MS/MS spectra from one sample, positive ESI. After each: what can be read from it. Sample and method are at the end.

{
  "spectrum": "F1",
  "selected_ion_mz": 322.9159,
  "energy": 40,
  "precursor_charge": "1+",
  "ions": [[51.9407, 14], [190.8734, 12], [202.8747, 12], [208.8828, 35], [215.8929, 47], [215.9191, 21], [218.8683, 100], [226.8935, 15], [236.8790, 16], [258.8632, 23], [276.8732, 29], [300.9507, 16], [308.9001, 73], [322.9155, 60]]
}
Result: Likely inorganic or metal-containing ion. Estimated probability 0.80. tR 3.6 min.

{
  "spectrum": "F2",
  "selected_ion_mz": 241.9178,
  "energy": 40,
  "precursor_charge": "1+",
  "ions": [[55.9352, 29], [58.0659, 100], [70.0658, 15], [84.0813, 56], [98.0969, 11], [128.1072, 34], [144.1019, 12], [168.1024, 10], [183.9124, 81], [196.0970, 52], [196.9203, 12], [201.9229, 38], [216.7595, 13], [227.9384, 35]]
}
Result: Probably not a sample metabolite as such: iron adduct ion, FeC3H6O7S+. Estimated probability 0.87. The spectrum may be mixed. tR 3.5 min.

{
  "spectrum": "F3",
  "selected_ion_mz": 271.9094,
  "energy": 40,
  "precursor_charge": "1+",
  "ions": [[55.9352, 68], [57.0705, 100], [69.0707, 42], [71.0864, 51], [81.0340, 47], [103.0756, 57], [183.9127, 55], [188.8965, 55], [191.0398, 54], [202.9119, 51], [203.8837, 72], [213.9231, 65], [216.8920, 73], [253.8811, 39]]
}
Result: Likely inorganic or metal-containing ion. Estimated probability 0.80. The spectrum may be mixed. tR 3.6 min.

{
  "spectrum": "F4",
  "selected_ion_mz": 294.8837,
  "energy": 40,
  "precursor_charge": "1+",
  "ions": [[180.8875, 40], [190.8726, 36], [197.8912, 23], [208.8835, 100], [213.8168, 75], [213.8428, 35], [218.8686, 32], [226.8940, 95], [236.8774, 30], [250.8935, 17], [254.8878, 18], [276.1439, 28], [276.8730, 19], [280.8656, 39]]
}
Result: Likely inorganic or metal-containing ion. Estimated probability 0.80. The spectrum may be mixed. tR 3.6 min.

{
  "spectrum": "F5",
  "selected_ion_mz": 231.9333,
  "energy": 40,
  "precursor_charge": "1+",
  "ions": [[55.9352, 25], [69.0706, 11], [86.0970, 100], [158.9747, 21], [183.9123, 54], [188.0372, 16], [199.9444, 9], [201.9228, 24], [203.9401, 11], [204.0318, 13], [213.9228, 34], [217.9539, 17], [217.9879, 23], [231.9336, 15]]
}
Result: Likely inorganic or metal-containing ion. Estimated probability 0.80. The spectrum may be mixed. tR 3.5 min.

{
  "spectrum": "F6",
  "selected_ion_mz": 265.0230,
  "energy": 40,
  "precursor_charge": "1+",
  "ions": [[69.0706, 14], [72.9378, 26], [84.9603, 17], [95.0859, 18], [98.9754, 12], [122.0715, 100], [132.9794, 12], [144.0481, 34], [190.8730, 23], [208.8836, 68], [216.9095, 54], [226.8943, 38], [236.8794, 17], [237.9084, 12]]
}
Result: Formula: undetermined. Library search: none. The spectrum may be mixed. tR 3.5 min.

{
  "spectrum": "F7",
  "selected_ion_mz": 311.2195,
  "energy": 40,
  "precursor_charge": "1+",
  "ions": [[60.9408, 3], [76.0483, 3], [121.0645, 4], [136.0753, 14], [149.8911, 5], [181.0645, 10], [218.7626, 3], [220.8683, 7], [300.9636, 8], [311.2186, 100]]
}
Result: Best ion formula, uncertain: C16H32NaO4+. Another ion of the same compound would help confirm this. tR 3.5 min.

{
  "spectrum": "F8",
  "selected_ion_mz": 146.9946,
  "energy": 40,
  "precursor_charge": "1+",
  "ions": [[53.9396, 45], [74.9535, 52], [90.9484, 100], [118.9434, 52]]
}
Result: Likely inorganic or metal-containing ion. Estimated probability 0.80. The spectrum may be mixed. tR 3.6 min.

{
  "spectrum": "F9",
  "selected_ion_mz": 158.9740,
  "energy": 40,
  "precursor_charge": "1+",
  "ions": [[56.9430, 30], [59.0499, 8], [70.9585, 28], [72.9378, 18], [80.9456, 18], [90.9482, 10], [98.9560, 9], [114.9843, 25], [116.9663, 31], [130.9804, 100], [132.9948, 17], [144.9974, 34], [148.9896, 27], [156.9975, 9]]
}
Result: Likely inorganic or metal-containing ion. Estimated probability 0.80. tR 3.6 min.

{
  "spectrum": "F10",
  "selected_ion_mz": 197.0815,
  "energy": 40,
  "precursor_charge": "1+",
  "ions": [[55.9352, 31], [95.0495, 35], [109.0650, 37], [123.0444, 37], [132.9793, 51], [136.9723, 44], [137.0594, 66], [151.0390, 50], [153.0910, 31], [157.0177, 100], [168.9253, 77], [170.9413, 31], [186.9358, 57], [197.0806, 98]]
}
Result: Precursor loses CO2 to 153.0910, C2H6O to 151.0390. Small ions: 123.0444 C7H7O2+, 109.0650 C7H9O+, 95.0495 C6H7O+. Formula: undetermined. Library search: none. The spectrum may be mixed. tR 3.5 min.

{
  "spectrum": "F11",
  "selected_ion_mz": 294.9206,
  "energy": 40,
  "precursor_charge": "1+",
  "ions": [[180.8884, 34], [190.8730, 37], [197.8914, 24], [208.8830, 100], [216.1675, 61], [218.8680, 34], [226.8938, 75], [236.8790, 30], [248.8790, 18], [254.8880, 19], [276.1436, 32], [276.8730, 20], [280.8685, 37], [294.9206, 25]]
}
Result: Likely inorganic or metal-containing ion. Estimated probability 0.80. The spectrum may be mixed. tR 3.6 min.

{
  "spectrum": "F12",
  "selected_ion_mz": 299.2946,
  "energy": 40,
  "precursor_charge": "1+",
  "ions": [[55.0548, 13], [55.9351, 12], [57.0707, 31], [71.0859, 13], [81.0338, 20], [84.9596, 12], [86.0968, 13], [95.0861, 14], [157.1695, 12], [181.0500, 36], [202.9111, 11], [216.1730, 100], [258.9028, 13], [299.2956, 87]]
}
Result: Small ions: 95.0861 C7H11+, 81.0338 C5H5O+, 57.0707 C4H9+. Formula: undetermined. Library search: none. tR 3.6 min.

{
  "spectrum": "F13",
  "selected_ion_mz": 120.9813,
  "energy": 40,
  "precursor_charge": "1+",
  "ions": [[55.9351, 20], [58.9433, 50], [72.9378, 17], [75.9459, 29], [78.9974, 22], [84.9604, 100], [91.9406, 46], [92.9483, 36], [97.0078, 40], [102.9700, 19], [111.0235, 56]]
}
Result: Likely inorganic or metal-containing ion. Estimated probability 0.80. The spectrum may be mixed. tR 3.6 min.

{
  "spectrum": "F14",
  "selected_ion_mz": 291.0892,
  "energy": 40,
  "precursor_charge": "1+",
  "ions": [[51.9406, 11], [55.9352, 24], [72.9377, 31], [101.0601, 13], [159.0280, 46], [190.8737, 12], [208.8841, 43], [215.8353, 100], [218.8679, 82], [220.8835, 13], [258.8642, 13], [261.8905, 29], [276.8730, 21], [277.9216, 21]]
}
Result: Best ion formula, uncertain: C10H13N5NaO4+. What was isolated is the M+1 isotope of that ion. The spectrum may be mixed. tR 3.6 min.

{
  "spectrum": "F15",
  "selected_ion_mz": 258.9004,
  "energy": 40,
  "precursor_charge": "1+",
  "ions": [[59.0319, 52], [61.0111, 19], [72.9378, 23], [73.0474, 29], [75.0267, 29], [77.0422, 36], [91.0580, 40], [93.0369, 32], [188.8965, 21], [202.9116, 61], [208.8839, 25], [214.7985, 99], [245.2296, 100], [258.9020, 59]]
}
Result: Formula: undetermined. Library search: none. The spectrum may be mixed. tR 3.6 min.

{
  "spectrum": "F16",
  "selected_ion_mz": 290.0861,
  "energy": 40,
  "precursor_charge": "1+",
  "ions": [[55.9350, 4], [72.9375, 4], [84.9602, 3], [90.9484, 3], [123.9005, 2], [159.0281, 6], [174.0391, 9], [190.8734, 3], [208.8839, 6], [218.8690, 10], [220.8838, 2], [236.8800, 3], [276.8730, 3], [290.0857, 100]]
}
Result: Ion C10H13N5NaO4+, likely [M+Na]+ of C10H13N5O4; structure open. tR 3.6 min.

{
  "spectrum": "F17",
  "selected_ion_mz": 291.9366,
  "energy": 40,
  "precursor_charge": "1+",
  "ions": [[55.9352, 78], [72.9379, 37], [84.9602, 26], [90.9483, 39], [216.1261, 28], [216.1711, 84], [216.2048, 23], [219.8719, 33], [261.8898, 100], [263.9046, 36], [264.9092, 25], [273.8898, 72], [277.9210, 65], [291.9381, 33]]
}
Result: Likely inorganic or metal-containing ion. Estimated probability 0.80. The spectrum may be mixed. tR 3.6 min.

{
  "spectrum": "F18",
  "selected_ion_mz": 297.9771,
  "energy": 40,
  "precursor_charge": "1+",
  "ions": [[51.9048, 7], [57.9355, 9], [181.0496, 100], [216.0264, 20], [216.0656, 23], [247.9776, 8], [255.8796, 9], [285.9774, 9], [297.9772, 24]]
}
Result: Likely inorganic or metal-containing ion. This scan alone may not settle the call. Estimated probability 0.78. tR 3.6 min.

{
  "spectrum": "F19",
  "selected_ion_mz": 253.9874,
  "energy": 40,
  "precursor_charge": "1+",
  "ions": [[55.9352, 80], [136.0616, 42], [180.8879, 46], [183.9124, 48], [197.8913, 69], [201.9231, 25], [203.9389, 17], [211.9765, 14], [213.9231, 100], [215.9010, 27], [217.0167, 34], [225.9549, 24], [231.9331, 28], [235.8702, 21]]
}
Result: Likely inorganic or metal-containing ion. Estimated probability 0.80. The spectrum may be mixed. tR 3.6 min.

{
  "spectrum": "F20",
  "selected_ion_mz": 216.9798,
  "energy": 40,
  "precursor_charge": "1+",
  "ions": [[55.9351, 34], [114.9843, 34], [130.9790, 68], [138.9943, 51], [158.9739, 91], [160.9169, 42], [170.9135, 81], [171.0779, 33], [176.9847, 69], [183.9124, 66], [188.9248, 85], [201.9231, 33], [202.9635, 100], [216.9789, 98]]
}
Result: Likely inorganic or metal-containing ion. Estimated probability 0.80. The spectrum may be mixed. tR 3.5 min.

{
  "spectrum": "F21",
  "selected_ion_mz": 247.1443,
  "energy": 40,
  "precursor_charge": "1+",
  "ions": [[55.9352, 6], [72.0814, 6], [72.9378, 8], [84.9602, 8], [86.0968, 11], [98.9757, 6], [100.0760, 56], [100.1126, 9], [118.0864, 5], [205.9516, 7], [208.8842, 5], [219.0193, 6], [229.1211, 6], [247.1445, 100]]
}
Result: Small ions: 100.1126 C6H14N+, 100.0760 C5H10NO+, 86.0968 C5H12N+. Possible markers: 86.0968 (leucine or isoleucine immonium). Candidate ion formulas, none certain: C14H19N2O2+ 0.34. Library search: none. The spectrum may be mixed. tR 3.5 min.

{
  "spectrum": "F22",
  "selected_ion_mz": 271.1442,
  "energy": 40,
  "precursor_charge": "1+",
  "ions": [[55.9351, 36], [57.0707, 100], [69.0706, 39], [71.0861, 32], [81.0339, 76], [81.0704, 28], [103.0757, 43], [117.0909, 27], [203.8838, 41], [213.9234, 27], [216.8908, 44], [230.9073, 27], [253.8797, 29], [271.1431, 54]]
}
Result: Best ion formula, uncertain: C16H19N2O2+. This spectrum alone may not be enough to confirm it. Estimated probability 0.51. The spectrum may be mixed. tR 3.6 min.

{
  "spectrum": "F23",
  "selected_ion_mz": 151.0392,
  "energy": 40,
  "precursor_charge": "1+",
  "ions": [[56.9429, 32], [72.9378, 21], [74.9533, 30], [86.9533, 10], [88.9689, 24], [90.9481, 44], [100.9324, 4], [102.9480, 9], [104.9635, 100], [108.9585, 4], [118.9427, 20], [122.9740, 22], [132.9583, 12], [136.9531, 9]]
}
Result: Likely inorganic or metal-containing ion. Estimated probability 0.80. The spectrum may be mixed. tR 3.6 min.

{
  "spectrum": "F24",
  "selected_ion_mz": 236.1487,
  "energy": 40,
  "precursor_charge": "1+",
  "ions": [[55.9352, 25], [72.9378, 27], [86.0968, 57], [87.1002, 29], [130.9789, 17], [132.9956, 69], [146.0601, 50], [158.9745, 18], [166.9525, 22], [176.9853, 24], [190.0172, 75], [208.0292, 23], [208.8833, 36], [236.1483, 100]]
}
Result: Small ions: 86.0968 C5H12N+. Possible markers: 86.0968 (leucine or isoleucine immonium). Formula: undetermined. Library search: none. The spectrum may be mixed. tR 3.5 min.

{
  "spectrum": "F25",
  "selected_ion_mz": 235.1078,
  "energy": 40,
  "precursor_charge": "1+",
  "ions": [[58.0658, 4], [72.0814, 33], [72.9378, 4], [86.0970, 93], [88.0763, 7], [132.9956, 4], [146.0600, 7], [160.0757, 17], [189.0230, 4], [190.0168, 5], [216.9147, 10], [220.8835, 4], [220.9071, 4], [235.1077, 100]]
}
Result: Ion C12H15N2O3+, likely [M+H]+ of C12H14N2O3; structure open. The spectrum may be mixed. tR 3.6 min.

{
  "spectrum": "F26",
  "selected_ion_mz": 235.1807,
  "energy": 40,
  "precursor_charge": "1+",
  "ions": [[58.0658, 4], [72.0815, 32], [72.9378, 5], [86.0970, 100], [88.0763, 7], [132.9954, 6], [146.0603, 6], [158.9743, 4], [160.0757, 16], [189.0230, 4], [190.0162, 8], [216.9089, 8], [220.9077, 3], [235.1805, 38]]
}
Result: Ion C14H23N2O+, likely [M+H]+ of C14H22N2O; structure open. Class: Benzene and substituted derivatives. Estimated probability 0.89. The spectrum may be mixed. tR 3.5 min.

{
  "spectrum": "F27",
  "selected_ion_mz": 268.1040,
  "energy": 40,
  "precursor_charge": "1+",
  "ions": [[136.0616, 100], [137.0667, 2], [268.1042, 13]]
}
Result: Precursor loses C5H8O4 to 136.0616. Likely Adenosine, Nc1ncnc2c1ncn2C1OC(CO)C(O)C1O (C10H13N5O4, [M+H]+). Estimated probability 0.75. tR 3.5 min.
Possible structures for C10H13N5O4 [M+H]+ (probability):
Adenosine, Nc1ncnc2c1ncn2C1OC(CO)C(O)C1O: 75%
other: 25%

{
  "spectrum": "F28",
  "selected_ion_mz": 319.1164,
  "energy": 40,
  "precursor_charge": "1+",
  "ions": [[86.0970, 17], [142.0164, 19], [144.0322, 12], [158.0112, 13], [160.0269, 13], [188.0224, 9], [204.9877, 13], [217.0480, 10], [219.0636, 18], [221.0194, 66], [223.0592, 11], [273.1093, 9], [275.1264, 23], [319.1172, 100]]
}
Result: Precursor loses CO2 to 275.1264. Small ions: 86.0970 C5H12N+. Possible markers: 86.0970 (leucine or isoleucine immonium). Formula: undetermined. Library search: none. tR 3.5 min.

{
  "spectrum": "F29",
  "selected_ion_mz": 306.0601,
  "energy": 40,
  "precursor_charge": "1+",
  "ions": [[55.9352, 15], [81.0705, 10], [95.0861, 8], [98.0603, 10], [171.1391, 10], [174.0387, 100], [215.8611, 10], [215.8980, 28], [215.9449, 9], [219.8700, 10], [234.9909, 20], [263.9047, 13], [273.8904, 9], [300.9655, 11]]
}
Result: Best ion formula, uncertain: C10H13KN5O4+. Another ion of the same compound would help confirm this. Estimated probability 0.73. The spectrum may be mixed. tR 3.5 min.

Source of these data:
Source: Triticum aestivum
Mass spectrometer: Thermo Q Exactive HF-X Orbitrap
Extract: 80% methanol
Strain: Zhengmai 7698
Method: positive polarity, C18
Material: grain
Sample metadata: sample source: wheat grains; cultivar: ZM7698
Project: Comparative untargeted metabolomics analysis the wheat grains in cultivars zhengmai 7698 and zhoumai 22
